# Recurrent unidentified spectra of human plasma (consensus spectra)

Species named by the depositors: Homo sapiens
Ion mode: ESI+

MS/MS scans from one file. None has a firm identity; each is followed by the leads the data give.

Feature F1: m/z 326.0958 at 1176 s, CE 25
strong, 15-100%	326.096 [precursor]	283.054 [C15H11N2O2S+ loss of C2H5N]	278.129 [C17H16N3O+ loss of OS]	235.087 [C15H11N2O+ loss of C2H5NOS]
weak, 0-15%	298.101 [C16H16N3OS+ loss of CO]	284.057	250.134 [C16H16N3+ loss of CO2S]	243.059	207.092 [C14H11N2+]	89.060
What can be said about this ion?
Ion formula probably C17H16N3O2S+.

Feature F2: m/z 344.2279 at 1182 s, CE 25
strong, 15-100%	285.160	271.144	180.102 [C10H14NO2+]	177.112 [C8H17O4+]	165.074	164.070 [C9H10NO2+]	133.086 [C6H13O3+]	89.059 [C4H9O2+]
weak, 0-15%	136.075	121.088
Best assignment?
Ion formula probably C14H34NO8+. A better scan would help confirm this.

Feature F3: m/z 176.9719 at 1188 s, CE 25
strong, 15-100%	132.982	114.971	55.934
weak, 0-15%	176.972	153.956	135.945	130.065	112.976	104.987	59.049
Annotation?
Reads as inorganic or metal-containing ion.

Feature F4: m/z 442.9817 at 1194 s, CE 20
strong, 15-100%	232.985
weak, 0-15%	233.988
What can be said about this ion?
Reads as inorganic or metal-containing ion.

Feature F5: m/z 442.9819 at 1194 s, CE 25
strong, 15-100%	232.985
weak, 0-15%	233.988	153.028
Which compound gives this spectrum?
Reads as inorganic or metal-containing ion.

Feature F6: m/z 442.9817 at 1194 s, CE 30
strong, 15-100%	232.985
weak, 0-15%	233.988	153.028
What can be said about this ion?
Reads as inorganic or metal-containing ion.

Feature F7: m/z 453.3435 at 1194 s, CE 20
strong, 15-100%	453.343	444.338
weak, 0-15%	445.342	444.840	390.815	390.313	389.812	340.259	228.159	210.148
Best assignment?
Ion formula C24H45N4O4+; adduct and structure open. A better scan would help confirm this.

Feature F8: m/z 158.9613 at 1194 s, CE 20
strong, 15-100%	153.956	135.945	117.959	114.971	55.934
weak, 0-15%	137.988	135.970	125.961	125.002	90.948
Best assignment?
Reads as inorganic or metal-containing ion.

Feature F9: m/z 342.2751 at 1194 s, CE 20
strong, 15-100%	342.275 [precursor]	255.170 [C13H23N2O3+ loss of C5H13N]	198.149 [C11H20NO2+]	128.107 [C7H14NO+]
weak, 0-15%	324.264 [C18H34N3O2+ loss of H2O]	314.280 [C17H36N3O2+ loss of CO]	256.174	199.152	184.073	145.134 [C7H17N2O+]
What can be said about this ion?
Ion formula probably C18H36N3O3+.

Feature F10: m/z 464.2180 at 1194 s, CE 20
strong, 15-100%	464.217 [precursor]
weak, 0-15%	298.126	297.123 [C17H17N2O3+]
Which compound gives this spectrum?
Ion C26H30N3O5+, likely [M+H]+ of C26H29N3O5; structure open. Class: Tetrapyrroles and derivatives.

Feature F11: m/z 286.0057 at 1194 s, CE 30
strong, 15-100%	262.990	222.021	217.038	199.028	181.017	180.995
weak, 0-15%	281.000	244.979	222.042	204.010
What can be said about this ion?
Reads as metal adduct ion.

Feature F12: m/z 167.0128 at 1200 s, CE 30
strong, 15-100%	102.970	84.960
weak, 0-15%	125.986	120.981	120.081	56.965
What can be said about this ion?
Reads as inorganic or metal-containing ion.

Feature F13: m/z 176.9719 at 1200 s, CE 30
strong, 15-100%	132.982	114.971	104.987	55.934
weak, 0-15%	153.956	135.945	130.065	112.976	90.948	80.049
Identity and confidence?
Reads as inorganic or metal-containing ion.

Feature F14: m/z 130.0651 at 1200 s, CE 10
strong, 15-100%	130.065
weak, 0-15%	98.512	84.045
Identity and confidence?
Ion formula probably C9H8N+. A better scan would help confirm this.

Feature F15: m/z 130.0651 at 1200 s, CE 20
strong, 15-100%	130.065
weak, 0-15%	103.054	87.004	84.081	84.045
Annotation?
Ion formula probably C9H8N+. A better scan would help confirm this.
